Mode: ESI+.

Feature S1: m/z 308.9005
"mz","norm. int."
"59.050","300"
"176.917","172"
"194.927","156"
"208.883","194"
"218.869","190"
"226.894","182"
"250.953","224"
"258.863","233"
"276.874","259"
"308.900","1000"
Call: Likely inorganic or metal-containing ion. (p = 0.80). Elutes at 94 s.

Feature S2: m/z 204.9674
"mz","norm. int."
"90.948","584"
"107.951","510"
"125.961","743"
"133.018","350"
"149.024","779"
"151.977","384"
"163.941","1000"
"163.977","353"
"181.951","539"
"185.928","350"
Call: Likely inorganic or metal-containing ion. (p = 0.80). Elutes at 94 s.

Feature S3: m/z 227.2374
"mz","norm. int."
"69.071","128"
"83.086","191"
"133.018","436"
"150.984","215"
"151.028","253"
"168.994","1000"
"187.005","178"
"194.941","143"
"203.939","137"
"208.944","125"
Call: Best ion formula, uncertain: C15H31O+. This spectrum alone may not be enough to confirm it. Some main peaks are unassigned, so the spectrum may be mixed. Elutes at 100 s.

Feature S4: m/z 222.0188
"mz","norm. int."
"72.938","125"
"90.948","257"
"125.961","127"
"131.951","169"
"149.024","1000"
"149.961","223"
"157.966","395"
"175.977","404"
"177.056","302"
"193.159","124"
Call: Probably not a sample metabolite as such: iron adduct ion, FeC6H14O5+. (p = 0.92). Elutes at 96 s.

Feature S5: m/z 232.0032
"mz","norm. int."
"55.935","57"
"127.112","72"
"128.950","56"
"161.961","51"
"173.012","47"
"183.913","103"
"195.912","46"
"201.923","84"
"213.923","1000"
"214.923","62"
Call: Likely inorganic or metal-containing ion. (p = 0.80). Elutes at 97 s.

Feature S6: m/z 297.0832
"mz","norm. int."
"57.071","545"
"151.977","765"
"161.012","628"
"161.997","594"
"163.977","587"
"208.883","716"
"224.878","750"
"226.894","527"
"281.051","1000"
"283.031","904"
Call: By mass alone: 57.071 C4H9+. No confident formula. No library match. Elutes at 102 s.

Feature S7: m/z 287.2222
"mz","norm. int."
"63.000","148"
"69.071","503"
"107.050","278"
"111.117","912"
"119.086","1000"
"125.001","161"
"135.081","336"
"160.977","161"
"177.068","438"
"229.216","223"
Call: Ion C16H31O4+, likely [M+H]+ of C16H30O4; structure open. (p = 0.78). Elutes at 96 s.
Annotated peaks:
  m/z 69.071 C5H9+
  m/z 107.050 C7H7O+
  m/z 111.117 C8H15+
  m/z 119.086 C9H11+
  m/z 135.081 C9H11O+

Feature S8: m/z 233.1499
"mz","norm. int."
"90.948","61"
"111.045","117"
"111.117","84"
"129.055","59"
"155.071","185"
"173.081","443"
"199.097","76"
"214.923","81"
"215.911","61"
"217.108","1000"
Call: By mass alone: 129.055 C6H9O3+, 111.117 C8H15+, 111.045 C6H7O2+. No confident formula. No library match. Elutes at 94 s.

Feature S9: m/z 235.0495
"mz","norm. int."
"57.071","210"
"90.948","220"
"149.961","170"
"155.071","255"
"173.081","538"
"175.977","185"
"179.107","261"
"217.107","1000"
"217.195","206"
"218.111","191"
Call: Likely metal adduct ion. A better scan would help confirm this. (p = 0.88). Elutes at 100 s.

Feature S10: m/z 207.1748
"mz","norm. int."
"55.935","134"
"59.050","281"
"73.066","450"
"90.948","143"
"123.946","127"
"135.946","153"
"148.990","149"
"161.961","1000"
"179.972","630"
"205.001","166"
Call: Ion C14H23O+, likely [M+H]+ of C14H22O; structure open. Some main peaks are unassigned, so the spectrum may be mixed. Elutes at 99 s.

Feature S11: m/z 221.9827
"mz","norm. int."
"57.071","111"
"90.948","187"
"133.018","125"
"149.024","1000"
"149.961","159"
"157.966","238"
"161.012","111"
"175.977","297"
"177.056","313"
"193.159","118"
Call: Precursor loses CH2O2 to 175.977, CH2O2 + H2O to 157.966. No confident formula. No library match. Elutes at 98 s.

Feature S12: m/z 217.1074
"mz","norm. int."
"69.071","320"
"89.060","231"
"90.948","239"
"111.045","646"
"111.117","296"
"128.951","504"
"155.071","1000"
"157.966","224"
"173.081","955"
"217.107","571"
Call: Best ion formula, uncertain: C10H17O5+. (p = 0.81). Elutes at 95 s.
Annotated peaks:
  m/z 69.071 C5H9+
  m/z 89.060 C4H9O2+
  m/z 111.045 C6H7O2+
  m/z 111.117 C8H15+
  m/z 155.071 C8H11O3+ loss of C2H6O2
  m/z 173.081 C8H13O4+ loss of C2H4O
  m/z 217.107 C10H17O5+ precursor

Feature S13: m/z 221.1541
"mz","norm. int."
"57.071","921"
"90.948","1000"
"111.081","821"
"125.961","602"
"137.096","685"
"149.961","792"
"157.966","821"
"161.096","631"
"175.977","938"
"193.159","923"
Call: The ion is C14H21O2+. Some main peaks are unassigned, so the spectrum may be mixed. Elutes at 101 s.

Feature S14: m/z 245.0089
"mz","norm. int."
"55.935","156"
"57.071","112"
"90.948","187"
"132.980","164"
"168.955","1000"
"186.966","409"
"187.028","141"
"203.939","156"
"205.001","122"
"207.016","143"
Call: Likely inorganic or metal-containing ion. (p = 0.80). Elutes at 99 s.

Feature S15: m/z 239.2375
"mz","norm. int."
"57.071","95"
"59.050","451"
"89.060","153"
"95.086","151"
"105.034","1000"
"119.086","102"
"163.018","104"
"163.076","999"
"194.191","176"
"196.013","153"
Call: Best ion formula, uncertain: C16H31O+. Elutes at 100 s.

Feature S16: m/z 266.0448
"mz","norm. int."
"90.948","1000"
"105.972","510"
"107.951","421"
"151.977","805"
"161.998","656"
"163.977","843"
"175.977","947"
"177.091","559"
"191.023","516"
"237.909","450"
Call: Likely inorganic or metal-containing ion. (p = 0.80). Elutes at 97 s.

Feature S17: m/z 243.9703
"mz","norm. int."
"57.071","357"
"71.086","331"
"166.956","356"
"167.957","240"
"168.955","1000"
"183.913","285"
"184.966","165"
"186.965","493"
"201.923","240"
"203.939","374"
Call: Precursor loses C3H6 to 201.923. No confident formula. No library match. Elutes at 100 s.

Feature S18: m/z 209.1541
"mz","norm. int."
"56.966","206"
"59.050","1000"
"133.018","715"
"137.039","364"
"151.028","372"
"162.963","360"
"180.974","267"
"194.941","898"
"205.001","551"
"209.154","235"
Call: Ion C13H21O2+, likely [M+H]+ of C13H20O2; structure open. Some main peaks are unassigned, so the spectrum may be mixed. Elutes at 95 s.

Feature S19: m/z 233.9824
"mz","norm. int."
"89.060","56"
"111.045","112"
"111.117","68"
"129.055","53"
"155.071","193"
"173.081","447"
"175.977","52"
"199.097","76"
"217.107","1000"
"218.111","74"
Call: No confident formula. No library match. Elutes at 95 s.

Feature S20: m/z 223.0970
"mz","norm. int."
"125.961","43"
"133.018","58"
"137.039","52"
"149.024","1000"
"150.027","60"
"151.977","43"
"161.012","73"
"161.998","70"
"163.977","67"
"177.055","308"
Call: [M+H]+ of C12H14O4, probably Diethyl phthalate, CCOC(=O)c1ccccc1C(=O)OCC. (p = 0.83). Elutes at 101 s.
Candidates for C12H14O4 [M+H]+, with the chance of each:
  Diethyl phthalate, CCOC(=O)c1ccccc1C(=O)OCC: 0.83
  something else: 0.17
Annotated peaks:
  m/z 149.024 C8H5O3+ loss of C4H10O
  m/z 177.055 C10H9O3+ loss of C2H6O

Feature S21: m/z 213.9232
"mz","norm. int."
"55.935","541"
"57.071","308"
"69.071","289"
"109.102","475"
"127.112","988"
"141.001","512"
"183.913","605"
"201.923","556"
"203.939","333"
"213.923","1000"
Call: Precursor loses CH2O to 183.913. No confident formula. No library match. Elutes at 98 s.

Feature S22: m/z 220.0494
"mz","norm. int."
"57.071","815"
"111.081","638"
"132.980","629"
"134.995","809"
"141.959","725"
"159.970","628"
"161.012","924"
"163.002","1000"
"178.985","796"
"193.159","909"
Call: Probably not a sample metabolite as such: calcium adduct ion, CaC7H13N2O2Na+. (p = 0.53). Elutes at 96 s.

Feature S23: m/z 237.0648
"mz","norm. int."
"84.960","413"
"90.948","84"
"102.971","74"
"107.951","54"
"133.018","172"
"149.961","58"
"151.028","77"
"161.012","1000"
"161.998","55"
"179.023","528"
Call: Probably not a sample metabolite as such: calcium adduct ion, CaC7H17O6+. (p = 0.95). Elutes at 95 s.

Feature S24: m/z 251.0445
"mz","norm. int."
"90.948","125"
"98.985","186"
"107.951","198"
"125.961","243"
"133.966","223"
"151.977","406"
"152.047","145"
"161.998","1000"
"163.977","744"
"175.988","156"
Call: Likely inorganic or metal-containing ion. (p = 0.80). Elutes at 99 s.

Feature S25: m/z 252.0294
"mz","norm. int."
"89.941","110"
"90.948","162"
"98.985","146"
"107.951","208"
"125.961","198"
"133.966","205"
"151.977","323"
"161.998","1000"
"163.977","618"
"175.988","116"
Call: Likely inorganic or metal-containing ion. (p = 0.80). Elutes at 95 s.

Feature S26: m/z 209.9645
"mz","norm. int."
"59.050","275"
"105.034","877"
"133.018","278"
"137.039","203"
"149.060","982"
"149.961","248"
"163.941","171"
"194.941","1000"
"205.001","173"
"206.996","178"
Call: No confident formula. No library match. Elutes at 95 s.

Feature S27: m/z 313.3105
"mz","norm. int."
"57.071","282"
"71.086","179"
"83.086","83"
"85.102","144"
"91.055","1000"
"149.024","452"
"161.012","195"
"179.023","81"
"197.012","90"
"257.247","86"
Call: Ion C20H41O2+, likely [M+H]+ of C20H40O2; structure open. Elutes at 98 s.

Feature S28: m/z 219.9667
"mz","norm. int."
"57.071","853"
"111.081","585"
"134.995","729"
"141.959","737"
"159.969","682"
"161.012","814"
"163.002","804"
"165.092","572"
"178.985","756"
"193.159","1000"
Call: No confident formula. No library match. Elutes at 96 s.

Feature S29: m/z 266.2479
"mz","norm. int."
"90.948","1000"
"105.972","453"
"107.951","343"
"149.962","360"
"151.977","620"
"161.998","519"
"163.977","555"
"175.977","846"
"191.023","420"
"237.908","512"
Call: No confident formula. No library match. Elutes at 96 s.

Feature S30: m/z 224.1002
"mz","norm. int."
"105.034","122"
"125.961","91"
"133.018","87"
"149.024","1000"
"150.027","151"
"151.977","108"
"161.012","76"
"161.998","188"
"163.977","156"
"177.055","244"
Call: [M+H]+ of C12H14O4, probably Diethyl phthalate, CCOC(=O)c1ccccc1C(=O)OCC. What was isolated is the M+1 isotope of that ion. (p = 0.79). Elutes at 97 s.

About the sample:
Source given for the study: environmental samples
This injection: material: fracking fluid; method: amino acid targeted analysis
Data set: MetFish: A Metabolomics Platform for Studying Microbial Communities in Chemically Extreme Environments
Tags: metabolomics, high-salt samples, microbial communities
